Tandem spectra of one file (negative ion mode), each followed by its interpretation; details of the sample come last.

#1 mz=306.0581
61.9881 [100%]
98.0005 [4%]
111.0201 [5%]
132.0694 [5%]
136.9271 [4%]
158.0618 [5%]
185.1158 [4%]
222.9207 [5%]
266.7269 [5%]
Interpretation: Tentative formulas, best first: C9H12N3O9- 0.87. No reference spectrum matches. Retention 2.9 min. CE 35.

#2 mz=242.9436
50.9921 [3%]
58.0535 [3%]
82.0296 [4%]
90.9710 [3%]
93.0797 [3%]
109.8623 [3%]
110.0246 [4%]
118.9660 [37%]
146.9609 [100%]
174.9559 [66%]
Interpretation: Reads as inorganic or metal-containing ion. This scan alone may not settle the call. Retention 2.9 min. CE 35.

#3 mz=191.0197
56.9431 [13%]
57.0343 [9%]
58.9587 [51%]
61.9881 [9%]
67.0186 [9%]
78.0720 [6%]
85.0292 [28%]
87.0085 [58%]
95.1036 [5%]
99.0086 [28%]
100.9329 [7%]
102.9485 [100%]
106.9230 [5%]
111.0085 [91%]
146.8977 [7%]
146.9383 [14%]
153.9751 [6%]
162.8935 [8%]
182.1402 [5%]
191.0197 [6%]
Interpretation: [M-H]- of C6H8O7: Citric acid, O=C(O)CC(O)(CC(=O)O)C(=O)O. Likely class: Carboxylic acids and derivatives. Retention 2.9 min. CE 35.
Peak assignments: 57.0343 C3H5O-; 67.0186 C4H3O-; 85.0292 C4H5O2-; 87.0085 C3H3O3-; 99.0086 C4H3O3- (C2H4O4 lost); 111.0085 C5H3O3- (CH4O4 lost); 191.0197 C6H7O7- precursor
Structure candidates for C6H8O7 [M-H]-, most likely first: Citric acid, O=C(O)CC(O)(CC(=O)O)C(=O)O (93%); not listed (7%)

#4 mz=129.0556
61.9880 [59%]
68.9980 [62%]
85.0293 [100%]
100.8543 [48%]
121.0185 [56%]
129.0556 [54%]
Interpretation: Composition C6H9O3-; not identified further. Retention 2.9 min. CE 35.

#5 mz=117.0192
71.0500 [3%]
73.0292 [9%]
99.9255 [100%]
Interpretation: Tentative composition C4H5O4-. This scan alone may not settle the call. Some main peaks are unassigned, so the spectrum may be mixed. The spectrum may be mixed. Retention 2.9 min. CE 35.

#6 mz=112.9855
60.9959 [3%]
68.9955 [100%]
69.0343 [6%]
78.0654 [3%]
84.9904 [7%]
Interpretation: Likely Trifluoroacetic acid, O=C(O)C(F)(F)F (C2HF3O2, [M-H]-). Retention 2.9 min. CE 35.
Peak assignments: 68.9955 CF3- (CO2 lost); 84.9904 CF3O- (CO lost)
Structure candidates for C2HF3O2 [M-H]-, most likely first: Trifluoroacetic acid, O=C(O)C(F)(F)F (81%); not listed (19%)

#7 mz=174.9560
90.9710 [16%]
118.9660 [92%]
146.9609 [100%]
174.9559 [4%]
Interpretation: Likely calcium adduct ion: CaC3H3O6-. Retention 2.9 min. CE 35.

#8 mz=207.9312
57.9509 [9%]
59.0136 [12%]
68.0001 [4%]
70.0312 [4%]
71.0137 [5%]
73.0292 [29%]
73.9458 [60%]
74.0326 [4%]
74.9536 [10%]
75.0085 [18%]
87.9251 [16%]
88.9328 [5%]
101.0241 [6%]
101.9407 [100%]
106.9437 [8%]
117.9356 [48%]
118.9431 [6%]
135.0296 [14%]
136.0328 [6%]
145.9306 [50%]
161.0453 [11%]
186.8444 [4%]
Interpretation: Reads as inorganic or metal-containing ion. Retention 2.9 min. CE 35.

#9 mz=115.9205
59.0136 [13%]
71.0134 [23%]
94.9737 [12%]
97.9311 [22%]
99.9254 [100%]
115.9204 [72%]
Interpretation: Reads as inorganic or metal-containing ion. Retention 2.9 min. CE 35.

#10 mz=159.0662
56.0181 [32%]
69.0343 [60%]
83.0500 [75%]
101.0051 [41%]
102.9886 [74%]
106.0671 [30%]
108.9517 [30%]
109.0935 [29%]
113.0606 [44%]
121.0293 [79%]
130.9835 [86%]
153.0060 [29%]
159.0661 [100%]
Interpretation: Tentative composition C7H11O4-. Retention 2.9 min. CE 35.

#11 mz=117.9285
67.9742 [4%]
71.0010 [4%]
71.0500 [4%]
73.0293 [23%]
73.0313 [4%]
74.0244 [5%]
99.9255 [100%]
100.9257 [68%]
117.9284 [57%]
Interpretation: Reads as inorganic or metal-containing ion. Retention 2.9 min. CE 35.

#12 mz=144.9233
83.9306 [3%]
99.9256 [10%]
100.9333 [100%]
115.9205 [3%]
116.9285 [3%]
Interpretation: Reads as inorganic or metal-containing ion. Retention 2.9 min. CE 35.

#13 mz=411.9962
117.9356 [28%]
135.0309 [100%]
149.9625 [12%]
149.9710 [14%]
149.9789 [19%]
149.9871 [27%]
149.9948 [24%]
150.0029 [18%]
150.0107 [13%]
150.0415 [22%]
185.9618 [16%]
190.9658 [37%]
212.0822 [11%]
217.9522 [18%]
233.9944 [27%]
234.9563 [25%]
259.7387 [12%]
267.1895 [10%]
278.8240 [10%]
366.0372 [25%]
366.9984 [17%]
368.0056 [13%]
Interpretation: Mass differences fit CO2 to 368.0056. Formula: undetermined. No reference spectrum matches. Retention 2.9 min. CE 35.

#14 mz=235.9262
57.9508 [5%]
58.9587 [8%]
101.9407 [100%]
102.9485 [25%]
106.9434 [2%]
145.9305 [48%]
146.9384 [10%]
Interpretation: Reads as inorganic or metal-containing ion. Retention 2.9 min. CE 35.

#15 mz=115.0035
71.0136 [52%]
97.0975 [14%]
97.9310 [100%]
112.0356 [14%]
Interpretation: Tentative composition C4H3O4-. Retention 2.9 min. CE 35.

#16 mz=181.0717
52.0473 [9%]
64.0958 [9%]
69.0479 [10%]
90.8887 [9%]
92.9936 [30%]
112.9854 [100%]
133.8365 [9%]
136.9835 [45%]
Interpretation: Tentative composition C6H13O6-. Some main peaks are unassigned, so the spectrum may be mixed. Retention 2.9 min. CE 35.

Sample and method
Species: Homo sapiens
MS platform: Thermo Fusion Tribrid Orbitrap
Material: colon biopsy
Clinical group: ulcerative colitis
Treatment: before FMT-AID
This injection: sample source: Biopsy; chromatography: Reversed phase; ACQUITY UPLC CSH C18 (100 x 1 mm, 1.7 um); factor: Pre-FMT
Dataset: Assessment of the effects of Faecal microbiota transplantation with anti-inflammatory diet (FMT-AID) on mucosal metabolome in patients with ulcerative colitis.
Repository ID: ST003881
